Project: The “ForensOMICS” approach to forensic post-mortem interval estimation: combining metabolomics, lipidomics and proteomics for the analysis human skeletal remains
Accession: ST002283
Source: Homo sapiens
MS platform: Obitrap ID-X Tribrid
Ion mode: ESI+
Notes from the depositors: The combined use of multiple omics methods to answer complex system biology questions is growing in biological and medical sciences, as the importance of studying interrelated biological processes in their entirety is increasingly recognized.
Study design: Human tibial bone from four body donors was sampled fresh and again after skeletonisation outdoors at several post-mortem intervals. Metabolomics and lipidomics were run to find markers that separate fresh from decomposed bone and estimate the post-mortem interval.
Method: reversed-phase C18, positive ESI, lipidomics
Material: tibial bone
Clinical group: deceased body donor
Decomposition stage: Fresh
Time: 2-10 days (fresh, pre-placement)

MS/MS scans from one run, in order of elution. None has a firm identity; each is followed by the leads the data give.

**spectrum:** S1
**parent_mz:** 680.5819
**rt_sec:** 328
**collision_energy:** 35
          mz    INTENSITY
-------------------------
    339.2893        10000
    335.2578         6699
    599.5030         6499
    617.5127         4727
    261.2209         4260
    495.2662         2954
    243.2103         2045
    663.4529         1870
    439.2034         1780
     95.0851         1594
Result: Ion C41H78NO6+, likely [M+NH4]+ of C41H74O6; structure open. Confidence 0.80.
Peak assignments: 617.5127 = C39H69O5+; 599.5030 = C39H67O4+; 339.2893 = C21H39O3+; 335.2578 = C21H35O3+; 261.2209 = C18H29O+; 243.2103 = C18H27+; 95.0851 = C7H11+

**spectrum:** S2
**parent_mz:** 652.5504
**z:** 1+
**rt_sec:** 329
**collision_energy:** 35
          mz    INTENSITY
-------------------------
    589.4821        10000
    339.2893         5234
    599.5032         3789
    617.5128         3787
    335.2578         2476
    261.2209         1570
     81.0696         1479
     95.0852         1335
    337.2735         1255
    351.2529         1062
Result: Ion C39H74NO6+, likely [M+NH4]+ of C39H70O6; structure open. Class: Glycerolipids. Confidence 0.97.
Peak assignments: 617.5128 = C39H69O5+; 599.5032 = C39H67O4+; 589.4821 = C37H65O5+; 351.2529 = C21H35O4+; 339.2893 = C21H39O3+; 337.2735 = C21H37O3+; 335.2578 = C21H35O3+; 261.2209 = C18H29O+; 95.0852 = C7H11+; 81.0696 = C6H9+

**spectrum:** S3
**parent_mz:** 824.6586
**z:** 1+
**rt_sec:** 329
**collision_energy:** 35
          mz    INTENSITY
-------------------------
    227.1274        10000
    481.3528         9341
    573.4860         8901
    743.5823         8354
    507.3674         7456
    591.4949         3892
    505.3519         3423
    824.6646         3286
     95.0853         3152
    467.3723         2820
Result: Tentative composition C48H90NO9+. Confidence 0.58.
Peak assignments: 824.6646 = C48H90NO9+ precursor; 743.5823 = C46H79O7+; 591.4949 = C37H67O5+; 573.4860 = C37H65O4+; 507.3674 = C30H51O6+; 481.3528 = C28H49O6+; 467.3723 = C28H51O5+; 227.1274 = C12H19O4+; 95.0853 = C7H11+

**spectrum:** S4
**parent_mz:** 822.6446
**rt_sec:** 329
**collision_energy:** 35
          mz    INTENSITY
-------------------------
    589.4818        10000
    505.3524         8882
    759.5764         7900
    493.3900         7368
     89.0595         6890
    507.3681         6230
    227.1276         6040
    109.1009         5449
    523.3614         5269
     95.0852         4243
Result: Low-mass fragments fit 109.1009 C8H13+, 95.0852 C7H11+, 89.0595 C4H9O2+.

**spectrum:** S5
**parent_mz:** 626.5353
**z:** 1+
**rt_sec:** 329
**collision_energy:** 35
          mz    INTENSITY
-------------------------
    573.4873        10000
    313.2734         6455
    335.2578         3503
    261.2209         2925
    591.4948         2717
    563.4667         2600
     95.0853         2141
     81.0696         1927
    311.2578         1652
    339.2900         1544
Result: Ion C37H72NO6+, likely [M+NH4]+ of C37H68O6; structure open. Confidence 0.95.
Peak assignments: 591.4948 = C37H67O5+; 573.4873 = C37H65O4+; 563.4667 = C35H63O5+; 339.2900 = C21H39O3+; 335.2578 = C21H35O3+; 313.2734 = C19H37O3+; 311.2578 = C19H35O3+; 261.2209 = C18H29O+; 95.0853 = C7H11+; 81.0696 = C6H9+

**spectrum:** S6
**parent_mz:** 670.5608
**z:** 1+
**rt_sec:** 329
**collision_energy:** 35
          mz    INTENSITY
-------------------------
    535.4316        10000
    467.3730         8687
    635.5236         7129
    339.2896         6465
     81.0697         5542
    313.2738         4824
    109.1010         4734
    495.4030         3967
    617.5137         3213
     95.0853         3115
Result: Tentative composition C39H76NO7+. A better scan would help confirm this. Confidence 0.86.
Peak assignments: 635.5236 = C39H71O6+; 617.5137 = C39H69O5+; 495.4030 = C30H55O5+; 467.3730 = C28H51O5+; 339.2896 = C21H39O3+; 313.2738 = C19H37O3+; 109.1010 = C8H13+; 95.0853 = C7H11+; 81.0697 = C6H9+

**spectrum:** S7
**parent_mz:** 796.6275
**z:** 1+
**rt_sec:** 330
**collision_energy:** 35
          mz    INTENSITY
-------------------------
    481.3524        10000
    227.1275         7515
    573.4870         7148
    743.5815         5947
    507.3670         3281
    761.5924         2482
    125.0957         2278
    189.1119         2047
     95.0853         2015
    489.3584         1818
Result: Tentative composition C46H86NO9+.
Peak assignments: 761.5924 = C46H81O8+; 743.5815 = C46H79O7+; 573.4870 = C37H65O4+; 507.3670 = C30H51O6+; 481.3524 = C28H49O6+; 227.1275 = C12H19O4+; 189.1119 = C9H17O4+; 125.0957 = C8H13O+; 95.0853 = C7H11+

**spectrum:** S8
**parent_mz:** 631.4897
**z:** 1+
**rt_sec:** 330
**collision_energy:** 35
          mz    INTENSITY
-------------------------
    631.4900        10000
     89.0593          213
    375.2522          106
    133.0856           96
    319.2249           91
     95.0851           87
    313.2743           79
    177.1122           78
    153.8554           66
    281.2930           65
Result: Tentative composition C37H68NaO6+.
Peak assignments: 631.4900 = C37H68NaO6+ precursor; 313.2743 = C19H37O3+; 95.0851 = C7H11+

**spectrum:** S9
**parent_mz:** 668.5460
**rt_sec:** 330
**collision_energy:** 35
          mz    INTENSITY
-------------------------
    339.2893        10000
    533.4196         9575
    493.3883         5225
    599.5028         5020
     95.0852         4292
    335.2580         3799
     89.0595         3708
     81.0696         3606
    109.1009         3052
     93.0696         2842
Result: Tentative composition C39H74NO7+. The spectrum may be mixed.
Peak assignments: 493.3883 = C30H53O5+; 339.2893 = C21H39O3+; 335.2580 = C21H35O3+; 109.1009 = C8H13+; 95.0852 = C7H11+; 93.0696 = C7H9+; 81.0696 = C6H9+

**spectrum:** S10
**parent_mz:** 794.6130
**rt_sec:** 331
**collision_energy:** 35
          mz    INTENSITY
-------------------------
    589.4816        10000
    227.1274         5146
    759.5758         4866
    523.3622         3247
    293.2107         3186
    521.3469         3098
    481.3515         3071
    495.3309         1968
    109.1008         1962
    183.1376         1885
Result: Precursor loses H2O + NH3 to 759.5758. Low-mass fragments fit 109.1008 C8H13+.

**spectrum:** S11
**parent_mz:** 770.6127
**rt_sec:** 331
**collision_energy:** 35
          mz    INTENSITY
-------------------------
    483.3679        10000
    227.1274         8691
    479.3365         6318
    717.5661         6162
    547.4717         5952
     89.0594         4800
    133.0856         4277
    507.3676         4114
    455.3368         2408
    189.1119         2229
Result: Low-mass fragments fit 133.0856 C6H13O3+, 89.0594 C4H9O2+. The spectrum may be mixed.

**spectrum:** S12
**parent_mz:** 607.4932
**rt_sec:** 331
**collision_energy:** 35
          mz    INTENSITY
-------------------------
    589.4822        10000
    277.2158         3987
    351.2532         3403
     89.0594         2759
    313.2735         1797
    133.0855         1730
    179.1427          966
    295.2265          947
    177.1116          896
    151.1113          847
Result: Tentative composition C37H67O6+. The spectrum may be mixed.
Peak assignments: 589.4822 = C37H65O5+; 351.2532 = C21H35O4+; 313.2735 = C19H37O3+; 295.2265 = C18H31O3+; 277.2158 = C18H29O2+; 179.1427 = C12H19O+; 151.1113 = C10H15O+

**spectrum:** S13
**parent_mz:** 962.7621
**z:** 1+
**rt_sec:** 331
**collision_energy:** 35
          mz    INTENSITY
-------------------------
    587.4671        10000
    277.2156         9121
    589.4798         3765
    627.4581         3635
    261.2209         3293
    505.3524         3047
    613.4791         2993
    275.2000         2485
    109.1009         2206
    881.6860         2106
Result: Low-mass fragments fit 109.1009 C8H13+.

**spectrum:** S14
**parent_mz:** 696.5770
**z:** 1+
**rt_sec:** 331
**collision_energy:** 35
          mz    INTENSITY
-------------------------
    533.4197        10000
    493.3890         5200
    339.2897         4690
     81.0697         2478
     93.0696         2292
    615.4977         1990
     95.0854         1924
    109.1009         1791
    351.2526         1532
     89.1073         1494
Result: Tentative composition C41H78NO7+. A better scan would help confirm this. Confidence 0.69.
Peak assignments: 615.4977 = C39H67O5+; 493.3890 = C30H53O5+; 351.2526 = C21H35O4+; 339.2897 = C21H39O3+; 109.1009 = C8H13+; 95.0854 = C7H11+; 93.0696 = C7H9+; 81.0697 = C6H9+

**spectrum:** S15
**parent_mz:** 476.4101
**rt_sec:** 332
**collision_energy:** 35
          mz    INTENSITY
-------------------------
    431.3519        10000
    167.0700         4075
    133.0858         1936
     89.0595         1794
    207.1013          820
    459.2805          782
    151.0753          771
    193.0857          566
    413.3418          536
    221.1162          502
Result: Tentative composition C30H54NO3+. The call may need more than this one scan. Confidence 0.81. The spectrum may be mixed.
Peak assignments: 431.3519 = C28H47O3+; 413.3418 = C28H45O2+; 221.1162 = C13H17O3+; 207.1013 = C12H15O3+; 193.0857 = C11H13O3+; 167.0700 = C9H11O3+; 151.0753 = C9H11O2+

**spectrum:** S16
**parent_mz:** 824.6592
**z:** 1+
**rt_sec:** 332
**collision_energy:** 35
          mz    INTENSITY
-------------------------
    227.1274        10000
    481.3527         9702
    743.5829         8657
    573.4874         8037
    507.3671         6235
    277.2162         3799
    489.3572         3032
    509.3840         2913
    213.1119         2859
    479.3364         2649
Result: Tentative composition C48H90NO9+. Confidence 0.58.
Peak assignments: 743.5829 = C46H79O7+; 573.4874 = C37H65O4+; 509.3840 = C30H53O6+; 507.3671 = C30H51O6+; 481.3527 = C28H49O6+; 479.3364 = C28H47O6+; 277.2162 = C18H29O2+; 227.1274 = C12H19O4+; 213.1119 = C11H17O4+

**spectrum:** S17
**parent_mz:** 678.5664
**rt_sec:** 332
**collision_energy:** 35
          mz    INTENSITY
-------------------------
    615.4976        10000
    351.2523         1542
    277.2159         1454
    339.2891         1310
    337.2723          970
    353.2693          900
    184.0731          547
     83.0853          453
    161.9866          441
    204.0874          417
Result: Tentative composition C41H76NO6+.
Peak assignments: 615.4976 = C39H67O5+; 353.2693 = C21H37O4+; 351.2523 = C21H35O4+; 339.2891 = C21H39O3+; 337.2723 = C21H37O3+; 277.2159 = C18H29O2+; 83.0853 = C6H11+

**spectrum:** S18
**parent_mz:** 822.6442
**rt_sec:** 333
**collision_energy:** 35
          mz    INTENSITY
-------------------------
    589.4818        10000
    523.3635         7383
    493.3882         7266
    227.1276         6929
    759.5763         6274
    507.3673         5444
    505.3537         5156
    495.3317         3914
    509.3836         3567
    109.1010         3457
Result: Low-mass fragments fit 109.1010 C8H13+.

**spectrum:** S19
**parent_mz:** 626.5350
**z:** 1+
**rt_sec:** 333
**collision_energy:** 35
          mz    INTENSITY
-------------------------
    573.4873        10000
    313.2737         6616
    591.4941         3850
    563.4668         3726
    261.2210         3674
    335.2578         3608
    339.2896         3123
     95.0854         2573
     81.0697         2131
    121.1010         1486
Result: Ion C37H72NO6+, likely [M+NH4]+ of C37H68O6; structure open. Confidence 0.95.
Peak assignments: 573.4873 = C37H65O4+; 563.4668 = C35H63O5+; 339.2896 = C21H39O3+; 335.2578 = C21H35O3+; 313.2737 = C19H37O3+; 261.2210 = C18H29O+; 121.1010 = C9H13+; 95.0854 = C7H11+; 81.0697 = C6H9+

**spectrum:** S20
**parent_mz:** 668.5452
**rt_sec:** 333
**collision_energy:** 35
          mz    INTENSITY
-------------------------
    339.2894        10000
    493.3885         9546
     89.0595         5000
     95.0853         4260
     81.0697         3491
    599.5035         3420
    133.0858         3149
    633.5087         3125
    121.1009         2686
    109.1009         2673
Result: Tentative composition C39H74NO7+. The spectrum may be mixed.
Peak assignments: 633.5087 = C39H69O6+; 493.3885 = C30H53O5+; 339.2894 = C21H39O3+; 121.1009 = C9H13+; 109.1009 = C8H13+; 95.0853 = C7H11+; 81.0697 = C6H9+

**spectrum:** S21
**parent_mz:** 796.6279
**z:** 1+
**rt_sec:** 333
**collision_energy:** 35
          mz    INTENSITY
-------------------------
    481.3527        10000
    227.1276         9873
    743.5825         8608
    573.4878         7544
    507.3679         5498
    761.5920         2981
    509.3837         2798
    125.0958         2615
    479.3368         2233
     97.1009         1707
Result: Tentative composition C46H86NO9+.
Peak assignments: 761.5920 = C46H81O8+; 743.5825 = C46H79O7+; 573.4878 = C37H65O4+; 509.3837 = C30H53O6+; 507.3679 = C30H51O6+; 481.3527 = C28H49O6+; 479.3368 = C28H47O6+; 227.1276 = C12H19O4+; 125.0958 = C8H13O+; 97.1009 = C7H13+

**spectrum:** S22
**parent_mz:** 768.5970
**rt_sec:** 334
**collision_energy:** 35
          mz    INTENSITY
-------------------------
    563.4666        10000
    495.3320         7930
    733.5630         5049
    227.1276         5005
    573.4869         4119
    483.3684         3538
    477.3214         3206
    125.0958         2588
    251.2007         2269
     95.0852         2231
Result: Low-mass fragments fit 125.0958 C8H13O+, 95.0852 C7H11+.

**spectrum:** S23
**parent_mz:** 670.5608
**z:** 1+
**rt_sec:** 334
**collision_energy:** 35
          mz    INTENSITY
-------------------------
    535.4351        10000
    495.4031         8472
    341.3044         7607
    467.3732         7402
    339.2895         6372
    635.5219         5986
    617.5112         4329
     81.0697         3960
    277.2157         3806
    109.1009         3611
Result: Tentative composition C39H76NO7+. A better scan would help confirm this. Confidence 0.76.
Peak assignments: 635.5219 = C39H71O6+; 617.5112 = C39H69O5+; 495.4031 = C30H55O5+; 467.3732 = C28H51O5+; 341.3044 = C21H41O3+; 339.2895 = C21H39O3+; 277.2157 = C18H29O2+; 109.1009 = C8H13+; 81.0697 = C6H9+

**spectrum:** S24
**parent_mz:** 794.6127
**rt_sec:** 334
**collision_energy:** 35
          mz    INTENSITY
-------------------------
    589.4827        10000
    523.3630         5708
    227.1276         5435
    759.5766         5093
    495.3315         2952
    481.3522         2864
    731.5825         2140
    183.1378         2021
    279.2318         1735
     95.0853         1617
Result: Precursor loses H2O + NH3 to 759.5766. Low-mass fragments fit 95.0853 C7H11+.

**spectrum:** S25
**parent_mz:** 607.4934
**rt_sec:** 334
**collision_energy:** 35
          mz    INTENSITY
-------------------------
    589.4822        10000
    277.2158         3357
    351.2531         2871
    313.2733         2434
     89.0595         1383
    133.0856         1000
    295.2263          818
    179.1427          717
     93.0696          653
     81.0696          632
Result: Tentative composition C37H67O6+.
Peak assignments: 589.4822 = C37H65O5+; 351.2531 = C21H35O4+; 313.2733 = C19H37O3+; 295.2263 = C18H31O3+; 277.2158 = C18H29O2+; 179.1427 = C12H19O+; 93.0696 = C7H9+; 81.0696 = C6H9+

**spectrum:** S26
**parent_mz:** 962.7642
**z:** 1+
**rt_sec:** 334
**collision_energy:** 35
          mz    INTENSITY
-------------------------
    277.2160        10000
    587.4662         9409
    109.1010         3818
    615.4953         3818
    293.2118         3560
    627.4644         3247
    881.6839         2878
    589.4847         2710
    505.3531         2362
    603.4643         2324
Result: Low-mass fragments fit 109.1010 C8H13+.

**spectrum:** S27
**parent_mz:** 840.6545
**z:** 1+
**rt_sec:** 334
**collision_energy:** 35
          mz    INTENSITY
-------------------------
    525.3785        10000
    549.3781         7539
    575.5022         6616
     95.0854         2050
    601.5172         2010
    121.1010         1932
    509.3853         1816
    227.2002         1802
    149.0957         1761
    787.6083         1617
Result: Low-mass fragments fit 149.0957 C10H13O+, 121.1010 C9H13+, 95.0854 C7H11+.

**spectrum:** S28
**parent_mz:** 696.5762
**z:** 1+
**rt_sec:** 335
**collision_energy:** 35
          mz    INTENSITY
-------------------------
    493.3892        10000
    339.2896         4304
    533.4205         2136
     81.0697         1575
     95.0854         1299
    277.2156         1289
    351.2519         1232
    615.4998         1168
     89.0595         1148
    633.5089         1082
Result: Tentative composition C41H78NO7+. Confidence 0.70.
Peak assignments: 633.5089 = C39H69O6+; 493.3892 = C30H53O5+; 351.2519 = C21H35O4+; 339.2896 = C21H39O3+; 277.2156 = C18H29O2+; 95.0854 = C7H11+; 81.0697 = C6H9+

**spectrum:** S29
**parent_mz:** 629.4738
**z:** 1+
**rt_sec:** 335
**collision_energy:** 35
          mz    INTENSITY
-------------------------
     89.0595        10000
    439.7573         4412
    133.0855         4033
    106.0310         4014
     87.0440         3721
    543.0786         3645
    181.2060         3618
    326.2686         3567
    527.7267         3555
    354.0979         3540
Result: The ion is C37H66NaO6+. This ion alone may not settle the call. Some main peaks are unassigned, so the spectrum may be mixed.

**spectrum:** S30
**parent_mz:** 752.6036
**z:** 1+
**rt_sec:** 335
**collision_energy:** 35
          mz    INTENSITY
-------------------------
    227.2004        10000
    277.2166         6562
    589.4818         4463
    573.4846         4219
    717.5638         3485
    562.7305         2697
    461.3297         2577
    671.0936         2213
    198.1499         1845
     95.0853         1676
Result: Precursor loses H2O + NH3 to 717.5638. Formula candidates: C44H82NO8+ (score 0.85, explains 67%). Top candidate: [M+H]+ of C44H81NO8. If C44H82NO8+: main product ions: 717.5638 C44H77O7+, 589.4818 C37H65O5+, 573.4846 C37H65O4+, 277.2166 C18H29O2+, 227.2004 C14H27O2+, 95.0853 C7H11+.
